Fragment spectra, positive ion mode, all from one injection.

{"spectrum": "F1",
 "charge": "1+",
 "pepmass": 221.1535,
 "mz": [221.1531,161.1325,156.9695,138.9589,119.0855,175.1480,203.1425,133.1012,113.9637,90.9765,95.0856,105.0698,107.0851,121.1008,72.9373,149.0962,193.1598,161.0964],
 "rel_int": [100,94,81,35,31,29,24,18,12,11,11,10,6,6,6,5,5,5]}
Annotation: Likely formula C14H20O2 ([M+H]+, ion C14H21O2+). Observed at 6.3 min.
Peak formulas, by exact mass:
- m/z 95.0856 C7H11+
- m/z 105.0698 C8H9+
- m/z 107.0851 C8H11+
- m/z 119.0855 C9H11+
- m/z 121.1008 C9H13+
- m/z 133.1012 C10H13+ (loss of C4H8O2)
- m/z 149.0962 C10H13O+ (loss of C4H8O)
- m/z 161.0964 C11H13O+ (loss of C3H8O)
- m/z 161.1325 C12H17+ (loss of C2H4O2)
- m/z 175.1480 C13H19+ (loss of CH2O2)
- m/z 203.1425 C14H19O+ (loss of H2O)
- m/z 221.1531 C14H21O2+ precursor

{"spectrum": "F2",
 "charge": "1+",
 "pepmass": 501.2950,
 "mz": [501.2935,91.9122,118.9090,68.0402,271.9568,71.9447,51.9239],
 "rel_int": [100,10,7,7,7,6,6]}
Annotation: The ion is C24H47NaO7P+. Another ion of the same compound would help confirm this. Observed at 6.3 min.

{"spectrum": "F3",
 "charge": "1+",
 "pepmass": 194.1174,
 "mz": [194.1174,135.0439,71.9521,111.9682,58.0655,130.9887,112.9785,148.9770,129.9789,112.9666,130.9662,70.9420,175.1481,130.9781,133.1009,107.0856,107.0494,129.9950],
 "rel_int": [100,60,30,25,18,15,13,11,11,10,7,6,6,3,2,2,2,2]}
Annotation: Likely formula C11H16NO2 ([M]+, ion C11H16NO2+). Observed at 6.4 min.

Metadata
Species: Rattus norvegicus
Instrument: Q Exactive
Preparation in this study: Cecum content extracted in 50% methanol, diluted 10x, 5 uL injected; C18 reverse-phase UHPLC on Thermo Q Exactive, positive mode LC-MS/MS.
Sample: setting: site MI; extract: 50% MeOH; material: cecum; method: C18 reverse phase, positive mode, Q Exactive
Study: CMI - SEED - Cecum Metabolomics
